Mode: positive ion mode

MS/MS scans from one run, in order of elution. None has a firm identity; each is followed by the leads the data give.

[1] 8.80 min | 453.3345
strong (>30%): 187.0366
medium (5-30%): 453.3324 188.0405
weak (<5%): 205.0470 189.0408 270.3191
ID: Ion formula probably C28H46NaO3+. (p = 0.58).
Chance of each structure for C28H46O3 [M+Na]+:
Cc1c(O)cc2c(c1C=O)OC(C)(CCCC(C)CCCC(C)CCCC(C)C)CC2 0.11
Cc1cc(O)c(C=O)c2c1OC(C)(CCCC(C)CCCC(C)CCCC(C)C)CC2 0.10
CC(=O)c1c(O)ccc2c1OC(C)(CCCC(C)CCCC(C)CCCC(C)C)CC2 0.06
CC(=O)c1cc2c(cc1O)OC(C)(CCCC(C)CCCC(C)CCCC(C)C)CC2 0.04
not listed 0.69

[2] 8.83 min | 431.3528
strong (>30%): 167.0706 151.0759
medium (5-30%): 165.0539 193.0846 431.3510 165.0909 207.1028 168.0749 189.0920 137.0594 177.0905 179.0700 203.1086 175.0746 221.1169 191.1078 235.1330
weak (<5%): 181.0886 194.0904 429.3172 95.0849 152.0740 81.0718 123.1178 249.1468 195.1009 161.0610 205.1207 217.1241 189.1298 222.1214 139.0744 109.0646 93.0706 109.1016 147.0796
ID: Fragments: 189.0920 C12H13O2+, 167.0706 C9H11O3+, 165.0909 C10H13O2+, 165.0539 C9H9O3+, 151.0759 C9H11O2+, 137.0594 C8H9O2+. Likely formula C28H46O3 ([M+H]+, ion C28H47O3+). (p = 0.71).
Chance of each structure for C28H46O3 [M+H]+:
CC1=C(C)C2=C(CCC(C)(CCCC(C)CCCC(C)CCCC(C)C)O2)C(=O)C1=O 0.11
CC(=CCC1=C(O)C(C)=C(C)C(=O)C1=O)CCCC(C)CCCC(C)CCCC(C)C 0.06
Cc1c(O)cc2c(c1C)OC(C)(CCCC(C)CCCC(C)CCCC(C)C)CC2=O 0.05
Cc1c(O)cc2c(c1C=O)OC(C)(CCCC(C)CCCC(C)CCCC(C)C)CC2 0.03
not listed 0.75

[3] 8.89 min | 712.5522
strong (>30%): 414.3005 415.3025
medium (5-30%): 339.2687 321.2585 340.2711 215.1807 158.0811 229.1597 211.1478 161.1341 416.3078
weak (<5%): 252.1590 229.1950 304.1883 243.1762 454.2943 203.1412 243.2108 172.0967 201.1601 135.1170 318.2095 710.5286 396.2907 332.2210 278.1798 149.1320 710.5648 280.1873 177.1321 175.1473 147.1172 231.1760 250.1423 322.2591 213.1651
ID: Fragments: 414.3005 C26H40NO3+, 339.2687 C24H35O+, 321.2585 C24H33+. Tentatively CCCCCC=CCC=CCCCCCCCC(=O)OC1CCC2(C)C(CCC3C2CC(O)C2(C)C(C(C)CCC(=O)NCC(=O)O)CCC32)C1 or a related isomer (C44H73NO6, [M+H]+). (p = 0.59).
Chance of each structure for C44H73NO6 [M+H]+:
CCCCCC=CCC=CCCCCCCCC(=O)OC1CCC2(C)C(CCC3C2CC(O)C2(C)C(C(C)CCC(=O)NCC(=O)O)CCC32)C1 0.59
not listed 0.41

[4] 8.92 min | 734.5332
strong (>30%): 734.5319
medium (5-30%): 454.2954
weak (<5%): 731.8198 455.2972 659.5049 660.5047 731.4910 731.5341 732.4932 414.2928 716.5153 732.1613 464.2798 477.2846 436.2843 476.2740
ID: Ion formula probably C44H73NNaO6+. This scan alone may not settle the call.

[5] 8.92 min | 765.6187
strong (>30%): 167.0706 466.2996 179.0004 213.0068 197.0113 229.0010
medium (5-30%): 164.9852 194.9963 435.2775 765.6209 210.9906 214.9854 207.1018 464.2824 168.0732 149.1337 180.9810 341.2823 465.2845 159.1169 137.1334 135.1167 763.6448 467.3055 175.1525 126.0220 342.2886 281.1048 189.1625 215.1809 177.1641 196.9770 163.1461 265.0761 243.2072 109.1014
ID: By mass alone: 159.1169 C12H15+, 135.1167 C10H15+, 109.1014 C8H13+.

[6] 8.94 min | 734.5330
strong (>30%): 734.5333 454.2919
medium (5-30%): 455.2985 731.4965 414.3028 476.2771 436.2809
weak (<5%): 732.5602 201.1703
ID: Likely formula C44H73NO6 ([M+Na]+, ion C44H73NNaO6+). This scan alone may not settle the call. (p = 0.83).
Chance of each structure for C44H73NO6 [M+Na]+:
CCCCCC=CCC=CCCCCCCCC(=O)OC1CCC2(C)C(CCC3C2CC(O)C2(C)C(C(C)CCC(=O)NCC(=O)O)CCC32)C1 0.39
CCCCCC=CCC=CCCCCCCCC(=O)OC1CCC2(C)C(C1)CC(O)C1C2CCC2(C)C(C(C)CCC(=O)NCC(=O)O)CCC12 (in silico) 0.05
not listed 0.56

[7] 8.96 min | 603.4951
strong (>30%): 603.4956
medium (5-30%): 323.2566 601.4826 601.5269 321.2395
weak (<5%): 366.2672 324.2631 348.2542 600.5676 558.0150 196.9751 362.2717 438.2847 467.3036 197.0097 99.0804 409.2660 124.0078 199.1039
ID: Likely formula C36H68O5 ([M+Na]+, ion C36H68NaO5+). This scan alone may not settle the call. (p = 0.80).
Chance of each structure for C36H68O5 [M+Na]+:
12-[(Z,12R)-12-hydroxyoctadec-9-enoyl]oxyoctadecanoic acid, CCCCCCC(O)CC=CCCCCCCCC(=O)OC(CCCCCC)CCCCCCCCCCC(=O)O 0.23
[(Z,12R)-12-hydroxyoctadec-9-enoyl] 12-hydroxyoctadecanoate, CCCCCCC(O)CC=CCCCCCCCC(=O)OC(=O)CCCCCCCCCCC(O)CCCCCC 0.06
not listed 0.71

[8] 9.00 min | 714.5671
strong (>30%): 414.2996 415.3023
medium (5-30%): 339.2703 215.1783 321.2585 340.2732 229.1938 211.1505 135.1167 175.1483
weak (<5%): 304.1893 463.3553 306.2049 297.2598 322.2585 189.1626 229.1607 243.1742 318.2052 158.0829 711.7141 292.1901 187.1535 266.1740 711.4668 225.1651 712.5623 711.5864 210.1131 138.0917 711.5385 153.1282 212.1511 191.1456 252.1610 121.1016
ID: Likely formula C44H75NO6 ([M+H]+, ion C44H76NO6+). Likely class: Steroids and steroid derivatives. This scan alone may not settle the call. (p = 0.86).
Chance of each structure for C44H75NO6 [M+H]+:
CCCCCCCCC=CCCCCCCCC(=O)OC1CCC2(C)C(CCC3C2CC(O)C2(C)C(C(C)CCC(=O)NCC(=O)O)CCC32)C1 (in silico) 0.12
not listed 0.88

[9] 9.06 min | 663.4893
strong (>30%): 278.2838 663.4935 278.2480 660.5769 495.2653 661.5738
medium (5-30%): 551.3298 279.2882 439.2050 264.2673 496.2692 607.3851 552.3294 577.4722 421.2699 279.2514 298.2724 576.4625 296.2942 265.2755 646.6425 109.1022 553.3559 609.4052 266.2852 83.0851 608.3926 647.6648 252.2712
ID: Ion formula probably C36H68N2NaO7+. This scan alone may not settle the call.

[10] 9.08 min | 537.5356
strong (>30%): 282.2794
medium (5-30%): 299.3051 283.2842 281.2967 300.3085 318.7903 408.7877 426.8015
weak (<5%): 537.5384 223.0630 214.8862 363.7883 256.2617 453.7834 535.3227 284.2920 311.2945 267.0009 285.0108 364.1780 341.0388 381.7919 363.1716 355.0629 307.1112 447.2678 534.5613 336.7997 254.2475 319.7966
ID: Assigned ions: 299.3051 C18H39N2O+, 282.2794 C18H36NO+. Tentatively N-[2-(hexadecanoylamino)ethyl]hexadecanamide, CCCCCCCCCCCCCCCC(=O)NCCNC(=O)CCCCCCCCCCCCCCC or a related isomer (C34H68N2O2, [M+H]+). Likely class: Fatty Acyls. (p = 0.64).
Chance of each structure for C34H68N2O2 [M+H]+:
N-[2-(hexadecanoylamino)ethyl]hexadecanamide, CCCCCCCCCCCCCCCC(=O)NCCNC(=O)CCCCCCCCCCCCCCC 0.64
not listed 0.36

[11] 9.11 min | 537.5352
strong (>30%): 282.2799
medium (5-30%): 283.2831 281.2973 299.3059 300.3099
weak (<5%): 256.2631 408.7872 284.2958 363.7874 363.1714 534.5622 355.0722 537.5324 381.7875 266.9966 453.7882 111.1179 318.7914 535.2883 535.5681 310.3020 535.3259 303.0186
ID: Likely formula C34H68N2O2 ([M+H]+, ion C34H69N2O2+). This scan alone may not settle the call. (p = 0.73).
Chance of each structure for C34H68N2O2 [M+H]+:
N-[2-(hexadecanoylamino)ethyl]hexadecanamide, CCCCCCCCCCCCCCCC(=O)NCCNC(=O)CCCCCCCCCCCCCCC 0.25
2-hexyl-N-[2-(2-hexyldecanoylamino)ethyl]decanamide, CCCCCCCCC(CCCCCC)C(=O)NCCNC(=O)C(CCCCCC)CCCCCCCC 0.06
not listed 0.69

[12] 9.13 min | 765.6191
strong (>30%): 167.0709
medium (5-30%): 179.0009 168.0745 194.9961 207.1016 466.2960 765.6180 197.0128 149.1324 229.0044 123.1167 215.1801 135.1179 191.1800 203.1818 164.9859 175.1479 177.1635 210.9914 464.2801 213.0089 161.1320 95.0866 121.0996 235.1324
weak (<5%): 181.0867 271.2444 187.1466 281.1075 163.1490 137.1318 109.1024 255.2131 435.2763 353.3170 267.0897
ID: By mass alone: 167.0709 C9H11O3+, 149.1324 C11H17+, 123.1167 C9H15+.

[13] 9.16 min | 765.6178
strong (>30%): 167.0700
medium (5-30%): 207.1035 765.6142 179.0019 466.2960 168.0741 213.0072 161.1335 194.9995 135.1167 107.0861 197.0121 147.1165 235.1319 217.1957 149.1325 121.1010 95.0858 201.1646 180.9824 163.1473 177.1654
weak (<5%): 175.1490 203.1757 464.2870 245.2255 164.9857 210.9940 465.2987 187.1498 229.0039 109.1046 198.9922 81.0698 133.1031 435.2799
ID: By mass alone: 147.1165 C11H15+, 135.1167 C10H15+, 107.0861 C8H11+.

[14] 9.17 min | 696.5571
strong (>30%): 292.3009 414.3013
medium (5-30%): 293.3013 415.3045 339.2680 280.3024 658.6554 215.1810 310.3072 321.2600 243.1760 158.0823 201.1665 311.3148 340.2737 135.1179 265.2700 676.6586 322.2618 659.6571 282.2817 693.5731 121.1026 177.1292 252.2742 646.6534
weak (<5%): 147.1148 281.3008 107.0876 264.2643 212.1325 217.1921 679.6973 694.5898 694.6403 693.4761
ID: Main product ions: 414.3013 C26H40NO3+, 292.3009 C20H38N+. Ion formula probably C44H74NO5+. Likely class: Steroids and steroid derivatives. (p = 0.84)

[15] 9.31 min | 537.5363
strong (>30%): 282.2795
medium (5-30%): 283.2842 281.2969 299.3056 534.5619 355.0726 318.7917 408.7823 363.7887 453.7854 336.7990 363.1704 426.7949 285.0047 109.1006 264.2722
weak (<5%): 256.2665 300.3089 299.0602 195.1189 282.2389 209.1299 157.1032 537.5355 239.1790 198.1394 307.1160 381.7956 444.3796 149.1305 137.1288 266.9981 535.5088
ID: Tentatively N-[2-(hexadecanoylamino)ethyl]hexadecanamide, CCCCCCCCCCCCCCCC(=O)NCCNC(=O)CCCCCCCCCCCCCCC or a related isomer (C34H68N2O2, [M+H]+). This scan alone may not settle the call. (p = 0.56).
Chance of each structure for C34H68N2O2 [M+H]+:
N-[2-(hexadecanoylamino)ethyl]hexadecanamide, CCCCCCCCCCCCCCCC(=O)NCCNC(=O)CCCCCCCCCCCCCCC 0.56
not listed 0.44

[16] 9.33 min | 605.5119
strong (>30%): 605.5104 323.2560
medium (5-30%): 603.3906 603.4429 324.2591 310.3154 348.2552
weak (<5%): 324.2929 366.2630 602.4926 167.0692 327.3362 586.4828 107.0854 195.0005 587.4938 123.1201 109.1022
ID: The ion is C36H70NaO5+. This ion alone may not settle the call.
